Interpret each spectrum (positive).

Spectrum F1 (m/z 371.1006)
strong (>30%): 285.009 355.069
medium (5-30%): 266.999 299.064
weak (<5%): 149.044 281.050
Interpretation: Likely siloxane background ion. This scan alone may not settle the call. Confidence 0.93. Retention 215 s.

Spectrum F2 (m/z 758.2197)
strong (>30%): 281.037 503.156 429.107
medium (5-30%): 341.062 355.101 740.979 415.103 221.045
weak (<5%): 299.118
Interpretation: Likely siloxane background ion. This scan alone may not settle the call. Confidence 0.93. Retention 220 s.

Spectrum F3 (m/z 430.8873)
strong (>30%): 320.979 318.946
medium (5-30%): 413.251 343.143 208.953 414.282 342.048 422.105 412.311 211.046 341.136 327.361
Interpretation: Likely inorganic or metal-containing ion. This scan alone may not settle the call. Confidence 0.78. Retention 222 s.

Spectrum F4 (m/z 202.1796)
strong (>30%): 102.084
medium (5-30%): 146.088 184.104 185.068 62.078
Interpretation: Tentative composition C11H24NO2+. Much of the strong signal is not assigned to this ion. Retention 225 s.

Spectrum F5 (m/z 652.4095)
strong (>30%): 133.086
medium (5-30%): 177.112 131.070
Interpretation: [M+NH4]+ of C28H58O15, probably HO-PEG14-OH, OCCOCCOCCOCCOCCOCCOCCOCCOCCOCCOCCOCCOCCOCCO. Likely class: Organooxygen compounds. Confidence 0.82. Retention 226 s.
Annotated peaks: m/z 131.070 C6H11O3+ | m/z 133.086 C6H13O3+ (piece *CCOCCOCCO) | m/z 177.112 C8H17O4+ (piece *CCOCCOCCOCCO)
Candidates for C28H58O15 [M+NH4]+, with the chance of each: HO-PEG14-OH, OCCOCCOCCOCCOCCOCCOCCOCCOCCOCCOCCOCCOCCOCCO: 0.82 | something else: 0.18

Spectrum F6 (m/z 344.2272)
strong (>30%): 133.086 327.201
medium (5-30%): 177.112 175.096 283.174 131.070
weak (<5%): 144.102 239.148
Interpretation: Tentatively heptaethylene glycol, OCCOCCOCCOCCOCCOCCOCCO (C14H30O8, [M+NH4]+). Likely class: Organooxygen compounds. Confidence 0.59. Retention 227 s.
Annotated peaks: m/z 131.070 C6H11O3+ | m/z 133.086 C6H13O3+ | m/z 175.096 C8H15O4+ | m/z 177.112 C8H17O4+ | m/z 239.148 C10H23O6+ | m/z 283.174 C12H27O7+ (loss of C2H7NO) | m/z 327.201 C14H31O8+ (loss of NH3)
Candidates for C14H30O8 [M+NH4]+, with the chance of each: heptaethylene glycol, OCCOCCOCCOCCOCCOCCOCCO: 0.59 | something else: 0.41

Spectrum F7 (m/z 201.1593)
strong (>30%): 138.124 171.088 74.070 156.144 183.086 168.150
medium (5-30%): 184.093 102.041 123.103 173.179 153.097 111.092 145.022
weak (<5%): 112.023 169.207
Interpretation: Tentative composition C10H21N2O2+. This scan alone may not settle the call. Much of the strong signal is not assigned to this ion. Retention 229 s.

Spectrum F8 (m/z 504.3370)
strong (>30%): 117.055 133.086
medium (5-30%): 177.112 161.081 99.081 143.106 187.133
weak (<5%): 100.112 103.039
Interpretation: Ion C22H50NO11+, likely [M+NH4]+ of C22H46O11; structure open. Confidence 0.85. Retention 236 s.
Annotated peaks: m/z 99.081 C6H11O+ | m/z 103.039 C4H7O3+ | m/z 117.055 C5H9O3+ | m/z 133.086 C6H13O3+ | m/z 143.106 C8H15O2+ | m/z 161.081 C7H13O4+ | m/z 177.112 C8H17O4+ | m/z 187.133 C10H19O3+
Candidates for C22H46O11 [M+NH4]+, with the chance of each: OCCOCCOCCOCCOCCCCOCCOCCOCCOCCOCCO: 0.05 | CCOCCOCCOCCOCCOCCOCCOCCOCCOCCOCCO: 0.05 | CCCCOC(O)COCCOCCOCCOCCOCCOCCOCCOCCO: 0.04 | something else: 0.86

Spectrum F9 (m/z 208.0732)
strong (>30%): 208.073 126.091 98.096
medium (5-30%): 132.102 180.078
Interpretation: By mass alone: 98.096 C6H12N+. Candidate ion formulas, none certain: C7H15NO4P+ (85% of fragment height). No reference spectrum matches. Retention 238 s.

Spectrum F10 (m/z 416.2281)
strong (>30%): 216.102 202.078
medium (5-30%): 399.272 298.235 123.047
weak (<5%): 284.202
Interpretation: Ion C20H34NO8+, likely [M+H]+ of C20H33NO8; structure open. This scan alone may not settle the call. Confidence 0.92. Retention 242 s.
Annotated peaks: m/z 216.102 C13H14NO2+ | m/z 284.202 C19H26NO+ | m/z 298.235 C17H32NO3+
Candidates for C20H33NO8 [M+H]+, with the chance of each: COC(=O)CCC(=O)OCCN1C(C)(C)CC(OC(=O)CCC(=O)O)CC1(C)C (in silico): 0.16 | something else: 0.84

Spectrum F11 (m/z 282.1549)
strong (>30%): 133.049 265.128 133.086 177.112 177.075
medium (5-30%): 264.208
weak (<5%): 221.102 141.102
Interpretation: Tentatively 1,3,6,9,12,15-hexaoxacycloheptadecan-2-one, O=C1OCCOCCOCCOCCOCCO1 (C11H20O7, [M+NH4]+). Likely class: Organic carbonic acids and derivatives. Confidence 0.69. Retention 244 s.
Annotated peaks: m/z 133.049 C5H9O4+ | m/z 133.086 C6H13O3+ | m/z 177.075 C7H13O5+ | m/z 177.112 C8H17O4+ | m/z 221.102 C9H17O6+ (loss of C2H7NO) | m/z 265.128 C11H21O7+ (loss of NH3)
Candidates for C11H20O7 [M+NH4]+, with the chance of each: 1,3,6,9,12,15-hexaoxacycloheptadecan-2-one, O=C1OCCOCCOCCOCCOCCO1: 0.69 | 1,3,6,9,12,15-hexaoxacycloheptadecan-4-one, O=C1COCCOCCOCCOCCOCO1: 0.03 | something else: 0.28

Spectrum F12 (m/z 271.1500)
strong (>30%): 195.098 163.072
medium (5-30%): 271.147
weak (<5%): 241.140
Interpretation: No formula scored well. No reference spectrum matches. Retention 248 s.

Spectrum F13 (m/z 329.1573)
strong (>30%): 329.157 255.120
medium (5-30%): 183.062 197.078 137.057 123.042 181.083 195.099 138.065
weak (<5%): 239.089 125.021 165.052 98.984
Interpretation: Candidate ion formulas, none certain: C14H26NaO7+ (100% of fragment height). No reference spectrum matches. Retention 249 s.

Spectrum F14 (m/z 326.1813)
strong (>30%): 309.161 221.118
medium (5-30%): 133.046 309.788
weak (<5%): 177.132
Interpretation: The ion is C13H28NO8+. This scan alone may not settle the call. Much of the strong signal is not assigned to this ion. Retention 250 s.

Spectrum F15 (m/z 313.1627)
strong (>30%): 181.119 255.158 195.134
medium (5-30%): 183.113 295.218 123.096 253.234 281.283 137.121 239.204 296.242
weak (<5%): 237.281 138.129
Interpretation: Ion C14H26NaO6+, likely [M+Na]+ of C14H26O6; structure open. This scan alone may not settle the call. Confidence 0.83. Retention 253 s.
Annotated peaks: m/z 181.119 C9H18NaO2+ | m/z 195.134 C10H20NaO2+

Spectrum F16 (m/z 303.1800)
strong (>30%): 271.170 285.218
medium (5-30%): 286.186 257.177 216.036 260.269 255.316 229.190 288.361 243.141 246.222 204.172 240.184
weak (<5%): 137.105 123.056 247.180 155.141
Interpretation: Tentative composition C15H27O6+. Another ion of the same compound would help confirm this. Much of the strong signal is not assigned to this ion. Retention 255 s.

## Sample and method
Species: Homo sapiens
Mass spectrometer: LTQ Orbitrap Velos
Preparation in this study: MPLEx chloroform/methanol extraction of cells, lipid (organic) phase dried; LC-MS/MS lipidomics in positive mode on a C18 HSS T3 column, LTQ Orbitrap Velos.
Sample: time: 24 h; method: lipidomics LC-MS/MS, HSST3 column, positive mode; material: primary lung fibroblasts; treatment: icMERS-CoV infection
Project: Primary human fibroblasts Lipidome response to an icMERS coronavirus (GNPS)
